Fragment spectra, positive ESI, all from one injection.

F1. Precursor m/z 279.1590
m=109.1012 h=5 = C8H13+
m=149.0237 h=100 = C8H5O3+
m=233.1142 h=3
m=279.1569 h=11 = precursor
Assignment: Likely formula C16H22O4 ([M+H]+, ion C16H23O4+). RT 1538 s.
Ranked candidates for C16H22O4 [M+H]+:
- Dibutyl phthalate, CCCCOC(=O)c1ccccc1C(=O)OCCCC: 0.32
- Diisobutyl phthalate, CC(C)COC(=O)c1ccccc1C(=O)OCC(C)C: 0.10
- Octyl hydrogen phthalate, CCCCCCCCOC(=O)c1ccccc1C(=O)O: 0.07
- Butyl isobutyl phthalate, CCCCOC(=O)c1ccccc1C(=O)OCC(C)C: 0.03
- other: 0.48

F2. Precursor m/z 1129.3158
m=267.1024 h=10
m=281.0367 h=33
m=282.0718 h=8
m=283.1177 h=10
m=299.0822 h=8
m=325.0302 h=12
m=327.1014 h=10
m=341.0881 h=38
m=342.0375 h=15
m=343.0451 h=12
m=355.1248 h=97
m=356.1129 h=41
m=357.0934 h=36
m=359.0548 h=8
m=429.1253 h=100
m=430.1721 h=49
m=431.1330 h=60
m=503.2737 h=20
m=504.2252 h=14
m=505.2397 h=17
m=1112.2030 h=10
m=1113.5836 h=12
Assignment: Likely siloxane background ion. This scan alone may not settle the call. RT 1543 s.

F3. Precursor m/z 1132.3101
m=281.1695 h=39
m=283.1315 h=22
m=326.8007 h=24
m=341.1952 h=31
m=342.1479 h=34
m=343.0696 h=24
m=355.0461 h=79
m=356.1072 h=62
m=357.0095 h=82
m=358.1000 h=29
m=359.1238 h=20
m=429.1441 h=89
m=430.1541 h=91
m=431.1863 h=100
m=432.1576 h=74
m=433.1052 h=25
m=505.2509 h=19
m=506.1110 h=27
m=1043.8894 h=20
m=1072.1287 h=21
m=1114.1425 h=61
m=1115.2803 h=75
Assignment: Likely siloxane background ion. This scan alone may not settle the call. RT 1545 s.

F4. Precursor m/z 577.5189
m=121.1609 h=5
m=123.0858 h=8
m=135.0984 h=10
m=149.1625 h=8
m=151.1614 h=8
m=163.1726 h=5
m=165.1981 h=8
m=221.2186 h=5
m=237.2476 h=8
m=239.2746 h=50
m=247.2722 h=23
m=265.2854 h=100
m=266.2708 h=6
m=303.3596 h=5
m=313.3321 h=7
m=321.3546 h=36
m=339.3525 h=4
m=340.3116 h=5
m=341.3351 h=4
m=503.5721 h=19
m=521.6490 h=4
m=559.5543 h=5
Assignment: Ion formula probably C37H69O4+. This scan alone may not settle the call. RT 1546 s.

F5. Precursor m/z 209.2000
m=100.1121 h=18 = C6H14N+
m=139.1234 h=6 = C8H15N2+
m=149.0237 h=8
m=152.1439 h=1
m=153.1391 h=2 = C9H17N2+
m=166.1595 h=1 = C11H20N+
m=182.1908 h=9 = C12H24N+
m=209.2016 h=100 = precursor
Assignment: Likely formula C13H24N2 ([M+H]+, ion C13H25N2+). RT 1547 s.

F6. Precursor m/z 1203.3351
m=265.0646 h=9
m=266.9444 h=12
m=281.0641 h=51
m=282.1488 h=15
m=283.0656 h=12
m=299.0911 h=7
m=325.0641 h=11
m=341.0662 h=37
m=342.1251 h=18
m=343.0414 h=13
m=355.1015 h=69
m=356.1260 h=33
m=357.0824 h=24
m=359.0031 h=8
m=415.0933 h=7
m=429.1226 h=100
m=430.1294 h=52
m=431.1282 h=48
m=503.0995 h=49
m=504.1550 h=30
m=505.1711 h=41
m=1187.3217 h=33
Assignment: Likely siloxane background ion. This scan alone may not settle the call. RT 1554 s.

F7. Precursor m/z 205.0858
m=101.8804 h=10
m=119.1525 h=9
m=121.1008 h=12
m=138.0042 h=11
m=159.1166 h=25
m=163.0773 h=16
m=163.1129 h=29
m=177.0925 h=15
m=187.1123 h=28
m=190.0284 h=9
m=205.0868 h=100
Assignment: Ion formula probably C12H13O3+. This scan alone may not settle the call. RT 1562 s.

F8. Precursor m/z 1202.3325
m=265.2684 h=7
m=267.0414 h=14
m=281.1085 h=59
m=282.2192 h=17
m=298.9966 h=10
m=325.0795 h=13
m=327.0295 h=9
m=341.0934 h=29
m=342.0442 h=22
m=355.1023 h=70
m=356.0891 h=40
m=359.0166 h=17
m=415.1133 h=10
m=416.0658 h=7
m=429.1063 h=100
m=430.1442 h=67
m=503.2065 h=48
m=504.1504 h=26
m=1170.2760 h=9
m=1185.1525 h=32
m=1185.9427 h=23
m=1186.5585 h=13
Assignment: Likely siloxane background ion. This scan alone may not settle the call. RT 1565 s.

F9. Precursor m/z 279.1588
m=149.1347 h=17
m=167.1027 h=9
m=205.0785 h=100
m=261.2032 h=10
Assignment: The ion is C16H23O4+. This scan alone may not settle the call. Much of the strong signal is not assigned to this ion. RT 1568 s.

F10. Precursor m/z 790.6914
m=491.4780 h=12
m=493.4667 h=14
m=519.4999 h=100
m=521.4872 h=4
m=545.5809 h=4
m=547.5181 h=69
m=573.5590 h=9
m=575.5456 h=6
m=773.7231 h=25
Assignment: Ion formula probably C49H92NO6+. This scan alone may not settle the call. RT 1570 s.

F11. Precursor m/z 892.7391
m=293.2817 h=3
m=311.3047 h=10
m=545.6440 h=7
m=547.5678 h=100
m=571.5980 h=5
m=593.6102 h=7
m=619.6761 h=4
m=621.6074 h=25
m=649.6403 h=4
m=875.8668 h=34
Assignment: Ion formula probably C57H98NO6+. This scan alone may not settle the call. RT 1586 s.

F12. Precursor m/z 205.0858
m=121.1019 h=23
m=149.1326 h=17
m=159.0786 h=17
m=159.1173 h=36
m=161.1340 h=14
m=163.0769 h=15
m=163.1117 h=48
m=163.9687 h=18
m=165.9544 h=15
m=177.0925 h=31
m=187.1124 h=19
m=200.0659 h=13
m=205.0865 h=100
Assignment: Ion formula probably C12H13O3+. The call may need more than this one scan. RT 1586 s.

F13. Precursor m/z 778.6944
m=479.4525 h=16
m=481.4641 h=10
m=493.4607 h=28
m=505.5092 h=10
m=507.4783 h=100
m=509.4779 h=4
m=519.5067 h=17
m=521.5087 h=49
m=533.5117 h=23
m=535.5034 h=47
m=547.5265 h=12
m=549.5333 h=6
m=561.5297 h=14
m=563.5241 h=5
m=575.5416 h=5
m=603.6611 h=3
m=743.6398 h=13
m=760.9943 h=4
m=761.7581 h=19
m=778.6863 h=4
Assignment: The ion is C48H92NO6+. This scan alone may not settle the call. RT 1590 s.

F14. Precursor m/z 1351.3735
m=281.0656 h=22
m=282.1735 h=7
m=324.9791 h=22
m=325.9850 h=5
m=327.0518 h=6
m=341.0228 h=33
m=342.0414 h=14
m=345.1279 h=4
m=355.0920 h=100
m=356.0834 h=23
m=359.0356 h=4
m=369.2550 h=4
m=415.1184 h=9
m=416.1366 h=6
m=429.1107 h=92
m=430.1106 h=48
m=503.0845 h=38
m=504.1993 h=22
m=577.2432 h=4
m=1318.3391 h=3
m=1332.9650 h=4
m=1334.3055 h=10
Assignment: Likely siloxane background ion. This scan alone may not settle the call. RT 1591 s.

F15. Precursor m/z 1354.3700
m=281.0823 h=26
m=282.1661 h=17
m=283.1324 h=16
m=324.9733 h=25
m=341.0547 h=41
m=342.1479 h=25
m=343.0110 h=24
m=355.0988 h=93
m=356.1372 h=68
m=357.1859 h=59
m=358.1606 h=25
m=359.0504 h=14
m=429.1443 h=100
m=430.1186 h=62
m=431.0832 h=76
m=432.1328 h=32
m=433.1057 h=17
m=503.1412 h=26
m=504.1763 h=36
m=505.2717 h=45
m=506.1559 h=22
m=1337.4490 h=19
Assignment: Likely siloxane background ion. This scan alone may not settle the call. RT 1594 s.

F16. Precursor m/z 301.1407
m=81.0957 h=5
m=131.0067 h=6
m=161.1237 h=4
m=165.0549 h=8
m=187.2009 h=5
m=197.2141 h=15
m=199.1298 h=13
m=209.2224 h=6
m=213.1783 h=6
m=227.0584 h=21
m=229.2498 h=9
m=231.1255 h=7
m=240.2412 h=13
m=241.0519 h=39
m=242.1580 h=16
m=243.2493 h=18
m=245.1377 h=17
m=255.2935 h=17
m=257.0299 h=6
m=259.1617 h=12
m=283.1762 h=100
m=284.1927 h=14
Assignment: Ion formula probably C16H22NaO4+. RT 1596 s.

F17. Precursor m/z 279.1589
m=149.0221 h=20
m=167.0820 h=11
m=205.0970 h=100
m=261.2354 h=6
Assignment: The ion is C16H23O4+. This scan alone may not settle the call. Much of the strong signal is not assigned to this ion. RT 1599 s.

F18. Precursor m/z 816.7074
m=311.2778 h=3
m=493.4505 h=13
m=495.4747 h=14
m=517.4656 h=5
m=519.4835 h=18
m=521.4916 h=31 = C34H65O3+
m=543.5175 h=6
m=545.5130 h=59 = C33H69O5+
m=547.4937 h=100 = C32H67O6+
m=549.4995 h=29
m=571.5034 h=8
m=573.5339 h=14
m=575.6069 h=21
m=781.7310 h=10
m=799.7252 h=44
Assignment: Ion formula probably C51H94NO6+. RT 1599 s.

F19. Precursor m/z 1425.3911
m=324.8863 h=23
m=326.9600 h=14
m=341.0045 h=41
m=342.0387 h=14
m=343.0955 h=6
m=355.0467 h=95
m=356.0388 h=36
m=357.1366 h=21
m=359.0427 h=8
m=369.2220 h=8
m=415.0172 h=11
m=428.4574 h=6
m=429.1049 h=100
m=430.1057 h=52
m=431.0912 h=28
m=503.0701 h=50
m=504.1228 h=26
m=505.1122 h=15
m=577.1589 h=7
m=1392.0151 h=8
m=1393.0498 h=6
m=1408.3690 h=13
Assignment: Likely siloxane background ion. This scan alone may not settle the call. RT 1607 s.

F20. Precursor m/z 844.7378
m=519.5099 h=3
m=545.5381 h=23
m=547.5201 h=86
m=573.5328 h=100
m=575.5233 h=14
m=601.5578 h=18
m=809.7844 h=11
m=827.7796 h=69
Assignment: The ion is C53H98NO6+. This scan alone may not settle the call. RT 1609 s.

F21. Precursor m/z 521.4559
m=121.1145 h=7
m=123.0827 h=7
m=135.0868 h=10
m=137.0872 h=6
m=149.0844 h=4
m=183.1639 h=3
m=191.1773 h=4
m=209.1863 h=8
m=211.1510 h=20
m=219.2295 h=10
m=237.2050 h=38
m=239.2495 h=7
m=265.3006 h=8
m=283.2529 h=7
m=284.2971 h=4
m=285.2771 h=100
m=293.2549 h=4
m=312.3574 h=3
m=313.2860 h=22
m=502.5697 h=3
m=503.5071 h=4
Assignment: The ion is C33H61O4+. This scan alone may not settle the call. RT 1611 s.

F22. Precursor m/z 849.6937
m=95.0854 h=2 = C7H11+
m=121.1014 h=2 = C9H13+
m=135.1172 h=1 = C10H15+
m=237.2222 h=2 = C16H29O+
m=311.2589 h=1 = C19H35O3+
m=545.4574 h=3 = C35H61O4+
m=547.4736 h=10 = C35H63O4+
m=548.4765 h=2
m=567.4400 h=4
m=569.4557 h=12
m=570.4589 h=2
m=573.4890 h=12 = C37H65O4+
m=574.4921 h=3
m=575.5042 h=2 = C37H67O4+
m=595.4715 h=17
m=596.4749 h=4
m=597.4869 h=2
m=599.5048 h=1 = C39H67O4+
m=601.5212 h=1 = C39H69O4+
m=621.4865 h=2 = C39H66NaO4+
m=623.5036 h=2
m=849.6953 h=100 = precursor
Assignment: Ion formula probably C53H94NaO6+. RT 1615 s.

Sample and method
Species: Homo sapiens
Mass spectrometer: LTQ Orbitrap Velos
Study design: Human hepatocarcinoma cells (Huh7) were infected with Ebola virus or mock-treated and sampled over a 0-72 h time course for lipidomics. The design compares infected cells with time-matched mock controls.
Treatment: Ebola virus infection
Extract: chloroform/methanol lipid phase (MPLEx)
Material: hepatocarcinoma cell line cells
Method: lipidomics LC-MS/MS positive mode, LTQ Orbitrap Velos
Time: 72 h
Dataset: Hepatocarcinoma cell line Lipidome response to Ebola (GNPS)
